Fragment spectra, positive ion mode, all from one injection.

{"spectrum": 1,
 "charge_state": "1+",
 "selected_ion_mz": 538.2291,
 "peaks": [[107.0498, 100, "C7H7O+"], [538.2296, 24, "C26H36NO11+ precursor"], [108.0532, 7], [314.1613, 2], [137.0604, 2]]}
ID: Best ion formula, uncertain: C26H36NO11+. Confidence 0.71. It comes off at 11.2 min.

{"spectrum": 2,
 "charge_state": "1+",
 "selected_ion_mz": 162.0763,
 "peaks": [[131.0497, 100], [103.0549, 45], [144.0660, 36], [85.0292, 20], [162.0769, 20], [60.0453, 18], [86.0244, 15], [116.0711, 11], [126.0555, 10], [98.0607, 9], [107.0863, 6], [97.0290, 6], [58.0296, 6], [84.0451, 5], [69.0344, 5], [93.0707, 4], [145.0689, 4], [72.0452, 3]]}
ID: Ion formula C6H12NO4+; adduct and structure open. Much of the strong signal is not assigned to this ion. It comes off at 11.3 min.

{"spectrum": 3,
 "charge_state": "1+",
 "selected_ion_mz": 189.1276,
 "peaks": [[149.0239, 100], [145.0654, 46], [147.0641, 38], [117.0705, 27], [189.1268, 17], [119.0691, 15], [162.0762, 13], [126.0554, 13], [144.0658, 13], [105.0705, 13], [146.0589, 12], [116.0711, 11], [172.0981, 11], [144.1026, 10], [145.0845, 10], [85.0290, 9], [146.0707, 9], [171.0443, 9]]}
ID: Ion formula C13H17O+; adduct and structure open. This ion alone may not settle the call. Much of the strong signal is not assigned to this ion. It comes off at 11.3 min.

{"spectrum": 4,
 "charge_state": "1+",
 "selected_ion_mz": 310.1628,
 "peaks": [[107.0497, 100, "C7H7O+"], [188.0711, 78], [294.1132, 48], [146.0604, 36, "C9H8NO+"], [310.1617, 9, "C14H25NNaO5+ precursor"], [144.0813, 7, "C10H10N+"], [130.0656, 5, "C9H8N+"], [118.0657, 4, "C8H8N+"], [70.0660, 3], [205.0981, 3], [275.2019, 2], [170.0603, 2], [293.2116, 2], [95.0862, 2], [81.0706, 2], [67.0551, 2], [79.0550, 1], [159.0921, 1]]}
ID: Ion C14H25NNaO5+, likely [M+Na]+ of C14H25NO5; structure open. This ion alone may not settle the call. Confidence 0.77. It comes off at 11.3 min.

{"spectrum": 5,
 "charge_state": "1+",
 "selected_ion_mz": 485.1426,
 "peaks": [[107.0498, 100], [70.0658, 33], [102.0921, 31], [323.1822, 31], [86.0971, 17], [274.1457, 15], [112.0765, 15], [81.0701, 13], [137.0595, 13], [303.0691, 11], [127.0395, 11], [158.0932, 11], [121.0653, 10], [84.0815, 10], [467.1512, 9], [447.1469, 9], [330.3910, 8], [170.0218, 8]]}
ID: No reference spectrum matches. Candidate ion formulas, none certain: C21H21N6O8+ (78% of fragment height). Low-mass fragments fit 158.0932 C6H12N3O2+, 127.0395 C6H7O3+, 121.0653 C8H9O+, 112.0765 C6H10NO+, 107.0498 C7H7O+, 102.0921 C5H12NO+, 86.0971 C5H12N+, 84.0815 C5H10N+, 81.0701 C6H9+, 70.0658 C4H8N+. It comes off at 11.2 min.

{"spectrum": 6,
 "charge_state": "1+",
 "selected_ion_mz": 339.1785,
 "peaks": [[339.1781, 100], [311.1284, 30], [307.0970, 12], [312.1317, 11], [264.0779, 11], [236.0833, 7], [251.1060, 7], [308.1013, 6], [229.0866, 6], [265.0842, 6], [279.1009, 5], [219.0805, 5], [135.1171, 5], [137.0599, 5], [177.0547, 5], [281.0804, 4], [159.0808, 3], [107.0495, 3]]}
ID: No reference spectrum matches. No confident formula. Low-mass fragments fit 159.0808 C11H11O+, 135.1171 C10H15+, 107.0495 C7H7O+. It comes off at 11.2 min.

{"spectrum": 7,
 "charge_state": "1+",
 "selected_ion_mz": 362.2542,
 "peaks": [[167.0707, 100, "C9H11O3+"], [165.0551, 77, "C9H9O3+"], [362.2548, 69, "C18H36NO6+ precursor"], [60.0453, 50], [193.0864, 43, "C11H13O3+"], [163.0758, 38, "C10H11O2+"], [137.0602, 16, "C8H9O2+"], [191.0710, 9, "C11H11O3+"], [131.0495, 9, "C9H7O+"], [105.0706, 8, "C8H9+"], [133.0651, 8, "C9H9O+"], [345.1344, 8], [109.0653, 8, "C7H9O+"], [161.0602, 7, "C10H9O2+"], [71.0864, 7, "C5H11+"], [81.0707, 7, "C6H9+"], [291.1950, 6], [107.0497, 6, "C7H7O+"]]}
ID: Best ion formula, uncertain: C18H36NO6+. This scan alone may not settle the call. Confidence 0.88. It comes off at 11.3 min.

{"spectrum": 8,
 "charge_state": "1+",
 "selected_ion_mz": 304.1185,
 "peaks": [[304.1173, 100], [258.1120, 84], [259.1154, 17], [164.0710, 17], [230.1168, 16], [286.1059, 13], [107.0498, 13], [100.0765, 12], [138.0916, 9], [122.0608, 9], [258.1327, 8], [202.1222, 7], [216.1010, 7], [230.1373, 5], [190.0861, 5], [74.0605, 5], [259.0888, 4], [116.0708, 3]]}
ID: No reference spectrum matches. No confident formula. Low-mass fragments fit 138.0916 C8H12NO+, 122.0608 C7H8NO+, 107.0498 C7H7O+, 100.0765 C5H10NO+, 74.0605 C3H8NO+. It comes off at 11.2 min.

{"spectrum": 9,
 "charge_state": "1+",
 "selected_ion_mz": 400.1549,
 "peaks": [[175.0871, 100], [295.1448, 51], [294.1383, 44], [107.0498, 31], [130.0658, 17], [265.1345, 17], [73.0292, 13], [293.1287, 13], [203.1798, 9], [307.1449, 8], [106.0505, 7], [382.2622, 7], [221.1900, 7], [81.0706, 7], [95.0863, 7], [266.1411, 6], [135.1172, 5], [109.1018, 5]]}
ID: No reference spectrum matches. No confident formula. Low-mass fragments fit 135.1172 C10H15+, 130.0658 C9H8N+, 109.1018 C8H13+, 107.0498 C7H7O+, 106.0505 C3H8NO3+, 95.0863 C7H11+, 81.0706 C6H9+. It comes off at 11.3 min.

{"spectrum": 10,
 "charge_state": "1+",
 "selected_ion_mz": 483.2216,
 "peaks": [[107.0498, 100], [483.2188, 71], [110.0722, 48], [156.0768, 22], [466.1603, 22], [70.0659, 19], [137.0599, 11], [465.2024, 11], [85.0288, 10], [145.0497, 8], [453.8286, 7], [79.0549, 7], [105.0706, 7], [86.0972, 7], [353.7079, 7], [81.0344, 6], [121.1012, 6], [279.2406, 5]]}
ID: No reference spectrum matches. No confident formula. Low-mass fragments fit 110.0722 C5H8N3+, 107.0498 C7H7O+, 105.0706 C8H9+, 86.0972 C5H12N+, 85.0288 C4H5O2+, 79.0549 C6H7+, 70.0659 C4H8N+. It comes off at 11.3 min.

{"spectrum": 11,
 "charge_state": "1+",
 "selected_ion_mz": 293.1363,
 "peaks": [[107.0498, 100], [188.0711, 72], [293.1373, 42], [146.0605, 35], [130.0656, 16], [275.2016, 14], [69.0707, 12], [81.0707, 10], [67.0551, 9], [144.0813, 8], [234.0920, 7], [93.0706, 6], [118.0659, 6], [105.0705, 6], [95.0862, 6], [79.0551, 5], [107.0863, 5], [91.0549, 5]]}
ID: Ion formula C14H22NaO5+; adduct and structure open. This scan alone may not settle the call. It comes off at 11.2 min.

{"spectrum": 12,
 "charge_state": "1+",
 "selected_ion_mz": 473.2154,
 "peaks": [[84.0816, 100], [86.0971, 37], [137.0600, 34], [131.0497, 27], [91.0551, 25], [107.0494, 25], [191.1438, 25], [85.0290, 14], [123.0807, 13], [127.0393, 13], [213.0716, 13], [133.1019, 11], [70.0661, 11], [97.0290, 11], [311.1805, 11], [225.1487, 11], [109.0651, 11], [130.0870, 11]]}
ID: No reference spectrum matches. No confident formula. Low-mass fragments fit 133.1019 C10H13+, 130.0870 C6H12NO2+, 127.0393 C6H7O3+, 123.0807 C8H11O+, 109.0651 C7H9O+, 107.0494 C7H7O+, 97.0290 C5H5O2+, 91.0551 C7H7+, 86.0971 C5H12N+, 85.0290 C4H5O2+, 84.0816 C5H10N+. It comes off at 11.3 min.

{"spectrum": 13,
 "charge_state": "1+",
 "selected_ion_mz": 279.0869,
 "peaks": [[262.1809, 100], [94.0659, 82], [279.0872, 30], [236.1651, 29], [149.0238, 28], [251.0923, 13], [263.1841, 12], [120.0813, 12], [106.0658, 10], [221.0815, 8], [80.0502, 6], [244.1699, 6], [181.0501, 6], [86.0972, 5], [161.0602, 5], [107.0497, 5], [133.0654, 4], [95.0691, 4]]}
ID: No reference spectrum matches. No confident formula. Neutral losses: CO to 251.0923. Low-mass fragments fit 149.0238 C8H5O3+, 120.0813 C8H10N+, 106.0658 C7H8N+, 94.0659 C6H8N+, 86.0972 C5H12N+, 80.0502 C5H6N+. It comes off at 11.2 min.

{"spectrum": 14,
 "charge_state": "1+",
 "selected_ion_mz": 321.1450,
 "peaks": [[304.1911, 100], [70.0660, 85, "C4H8N+"], [116.0712, 57, "C5H10NO2+"], [276.1234, 44, "C15H18NO4+ loss of CH3NO"], [136.0761, 27, "C8H10NO+"], [258.1117, 26], [304.1186, 25, "C16H18NO5+ loss of NH3"], [230.1185, 22, "C14H16NO2+ loss of C2H5NO3"], [91.0550, 22, "C7H7+"], [257.1283, 19], [303.1335, 16], [216.1598, 15], [150.0913, 15, "C9H12NO+"], [178.0863, 13, "C10H12NO2+"], [81.0704, 11, "C6H9+"], [119.0859, 7, "C9H11+"], [137.0835, 6], [93.0705, 6, "C7H9+"]]}
ID: Best ion formula, uncertain: C16H21N2O5+. Confidence 0.82. It comes off at 11.2 min.

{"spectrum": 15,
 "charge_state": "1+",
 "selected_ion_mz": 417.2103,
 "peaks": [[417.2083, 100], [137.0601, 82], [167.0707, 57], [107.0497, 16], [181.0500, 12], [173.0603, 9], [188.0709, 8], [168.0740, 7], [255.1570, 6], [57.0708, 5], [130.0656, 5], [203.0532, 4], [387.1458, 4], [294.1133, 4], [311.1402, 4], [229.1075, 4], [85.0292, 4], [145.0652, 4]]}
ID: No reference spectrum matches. No confident formula. Low-mass fragments fit 130.0656 C9H8N+, 107.0497 C7H7O+. It comes off at 11.2 min.

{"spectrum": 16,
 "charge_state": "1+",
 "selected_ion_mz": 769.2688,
 "peaks": [[769.2693, 100, "C37H46NaO16+ precursor"], [167.0709, 14, "C9H11O3+"], [161.0604, 5, "C10H9O2+"], [107.0499, 5, "C7H7O+"], [362.1114, 5], [187.0766, 5, "C12H11O2+"], [153.0552, 3, "C8H9O3+"], [401.1228, 3, "C19H22NaO8+"], [133.0656, 3, "C9H9O+"], [105.0707, 3, "C8H9+"], [363.1172, 3], [175.0759, 3, "C11H11O2+"], [191.0715, 3, "C11H11O3+"], [559.1962, 2, "C30H32NaO9+"], [203.0536, 1, "C6H12NaO6+"], [307.0967, 1], [125.0601, 1, "C7H9O2+"], [572.1879, 1]]}
ID: Ion C37H46NaO16+, likely [M+Na]+ of C37H46O16; structure open. This ion alone may not settle the call. Confidence 0.82. It comes off at 11.3 min.

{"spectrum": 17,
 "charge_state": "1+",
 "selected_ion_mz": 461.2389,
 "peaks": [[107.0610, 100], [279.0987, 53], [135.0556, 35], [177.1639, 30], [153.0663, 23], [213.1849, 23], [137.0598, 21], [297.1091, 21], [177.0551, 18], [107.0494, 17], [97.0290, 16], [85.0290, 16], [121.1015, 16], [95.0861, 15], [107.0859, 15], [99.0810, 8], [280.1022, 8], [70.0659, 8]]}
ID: Best ion formula, uncertain: C22H37O10+. This ion alone may not settle the call. Much of the strong signal is not assigned to this ion. It comes off at 11.3 min.

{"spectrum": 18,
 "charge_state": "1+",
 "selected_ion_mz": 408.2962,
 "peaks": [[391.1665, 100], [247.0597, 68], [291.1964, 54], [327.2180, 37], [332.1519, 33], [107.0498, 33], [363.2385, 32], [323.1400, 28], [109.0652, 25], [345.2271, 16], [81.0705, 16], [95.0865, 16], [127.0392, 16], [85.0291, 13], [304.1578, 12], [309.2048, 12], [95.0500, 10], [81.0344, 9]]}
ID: Ion formula C20H42NO7+; adduct and structure open. This scan alone may not settle the call. It comes off at 11.2 min.

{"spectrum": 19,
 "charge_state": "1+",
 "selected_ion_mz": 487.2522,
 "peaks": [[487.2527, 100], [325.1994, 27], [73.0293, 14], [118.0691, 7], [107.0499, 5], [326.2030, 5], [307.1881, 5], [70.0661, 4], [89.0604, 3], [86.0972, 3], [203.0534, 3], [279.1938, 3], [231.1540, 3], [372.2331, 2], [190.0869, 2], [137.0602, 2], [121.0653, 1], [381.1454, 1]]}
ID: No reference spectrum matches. No confident formula. Neutral losses: C6H10O5 to 325.1994. Low-mass fragments fit 107.0499 C7H7O+, 89.0604 C4H9O2+, 86.0972 C5H12N+. It comes off at 11.3 min.

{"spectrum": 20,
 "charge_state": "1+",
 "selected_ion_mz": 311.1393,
 "peaks": [[107.0498, 100, "C7H7O+"], [188.0711, 79, "C11H10NO2+"], [294.1133, 51, "C18H16NO3+ loss of NH3"], [130.0657, 42, "C9H8N+"], [146.0605, 34, "C9H8NO+"], [205.0978, 22, "C11H13N2O2+"], [295.1161, 15], [72.0816, 12, "C4H10N+"], [189.0746, 11], [234.0917, 10, "C16H12NO+ loss of C2H7NO2"], [311.1378, 9, "C18H19N2O3+ precursor"], [108.0532, 8], [144.0814, 8, "C10H10N+"], [153.0662, 7, "C7H9N2O2+"], [206.0992, 5], [131.0692, 5], [195.0775, 4, "C9H11N2O3+"], [73.0294, 4, "C3H5O2+"]]}
ID: [M+H]+ of C18H18N2O3; a weak lead is O=C(O)C(Cc1c[nH]c2ccccc12)NCc1ccc(O)cc1 or something close to it. Confidence 0.52. It comes off at 11.3 min.
Chance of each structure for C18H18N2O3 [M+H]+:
O=C(O)C(Cc1c[nH]c2ccccc12)NCc1ccc(O)cc1: 0.16
something else: 0.84

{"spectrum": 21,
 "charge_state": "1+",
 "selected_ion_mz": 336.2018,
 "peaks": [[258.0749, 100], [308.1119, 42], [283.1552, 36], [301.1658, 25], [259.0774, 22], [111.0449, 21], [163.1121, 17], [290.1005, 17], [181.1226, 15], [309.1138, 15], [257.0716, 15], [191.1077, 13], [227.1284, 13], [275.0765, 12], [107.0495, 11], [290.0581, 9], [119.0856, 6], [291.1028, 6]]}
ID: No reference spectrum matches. No confident formula. Neutral losses: H2O + NH3 to 301.1658. Low-mass fragments fit 119.0856 C9H11+, 111.0449 C6H7O2+, 107.0495 C7H7O+. It comes off at 11.3 min.

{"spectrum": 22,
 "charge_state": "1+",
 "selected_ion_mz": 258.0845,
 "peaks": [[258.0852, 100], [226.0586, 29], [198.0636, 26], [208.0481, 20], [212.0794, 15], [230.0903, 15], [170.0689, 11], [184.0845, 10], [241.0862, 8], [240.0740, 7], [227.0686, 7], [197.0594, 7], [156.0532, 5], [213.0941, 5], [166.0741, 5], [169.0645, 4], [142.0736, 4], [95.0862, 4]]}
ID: Ion formula C15H13O4+; adduct and structure open. The selected precursor is its M+1 isotope peak. It comes off at 11.2 min.

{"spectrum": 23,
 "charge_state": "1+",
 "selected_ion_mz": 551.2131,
 "peaks": [[371.1502, 100, "C21H23O6+"], [167.0709, 63, "C9H11O3+"], [177.0552, 43, "C10H9O3+"], [137.0602, 39, "C8H9O2+"], [181.0501, 34, "C9H9O4+"], [107.0498, 32, "C7H7O+"], [551.2137, 32, "C27H35O12+ precursor"], [372.1526, 26], [60.0566, 18], [193.1596, 18, "C13H21O+"], [99.0811, 16, "C6H11O+"], [59.0614, 14], [157.0650, 14, "C11H9O+"], [189.0908, 13], [149.0603, 12, "C9H9O2+"], [129.0704, 11, "C10H9+"], [217.0860, 10, "C13H13O3+"], [85.0290, 9, "C4H5O2+"]]}
ID: Ion C27H35O12+, likely [M+H]+ of C27H34O12; structure open. Confidence 0.81. It comes off at 11.3 min.
Chance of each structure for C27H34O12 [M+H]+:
COc1cc(CC2COC(=O)C2Cc2cc(OC)c(O)c(OC)c2)ccc1OC1OC(CO)C(O)C(O)C1O (in silico): 0.06
COc1cc(CC2COC(=O)C2Cc2cc(OC)c(OC3OC(CO)C(O)C(O)C3O)c(OC)c2)ccc1O (in silico): 0.04
something else: 0.90

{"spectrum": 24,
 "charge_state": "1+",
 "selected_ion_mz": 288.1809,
 "peaks": [[106.0505, 100, "C3H8NO3+"], [86.0608, 60, "C4H8NO+"], [60.0453, 42, "C2H6NO+"], [288.1797, 33, "C14H26NO5+ precursor"], [81.0706, 31, "C6H9+"], [201.1496, 30, "C11H21O3+ loss of C3H5NO2"], [95.0862, 27, "C7H11+"], [270.1702, 25], [88.0400, 21, "C3H6NO2+"], [271.1706, 20], [69.0707, 17, "C5H9+"], [107.0497, 14, "C7H7O+"], [105.0707, 13, "C8H9+"], [147.1172, 13, "C11H15+"], [137.1327, 13, "C10H17+"], [127.0396, 12, "C6H7O3+"], [67.0550, 11, "C5H7+"], [119.0858, 10, "C9H11+"]]}
ID: Ion C14H26NO5+, likely [M+H]+ of C14H25NO5; structure open. Confidence 0.82. It comes off at 11.3 min.

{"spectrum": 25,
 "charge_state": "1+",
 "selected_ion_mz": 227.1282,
 "peaks": [[169.0864, 100, "C9H13O3+ loss of C3H6O"], [100.1127, 84], [121.0653, 61, "C8H9O+"], [200.1076, 55], [107.0860, 38, "C8H11+"], [95.0862, 24, "C7H11+"], [133.0653, 23, "C9H9O+ loss of C3H10O3"], [99.0448, 22, "C5H7O2+"], [105.0704, 22, "C8H9+"], [85.0655, 21, "C5H9O+"], [163.1119, 19, "C11H15O+ loss of CH2O2 + H2O"], [107.0498, 19, "C7H7O+"], [93.0706, 18, "C7H9+"], [209.1668, 18], [69.0708, 18, "C5H9+"], [123.0811, 17, "C8H11O+"], [170.0896, 17], [97.0654, 16, "C6H9O+"]]}
ID: Ion C12H19O4+, likely [M+H]+ of C12H18O4; structure open. Confidence 0.90. It comes off at 11.2 min.

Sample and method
Species: Cyrtopodium glutiniferum
Mass spectrometer: Q Exactive Plus
Study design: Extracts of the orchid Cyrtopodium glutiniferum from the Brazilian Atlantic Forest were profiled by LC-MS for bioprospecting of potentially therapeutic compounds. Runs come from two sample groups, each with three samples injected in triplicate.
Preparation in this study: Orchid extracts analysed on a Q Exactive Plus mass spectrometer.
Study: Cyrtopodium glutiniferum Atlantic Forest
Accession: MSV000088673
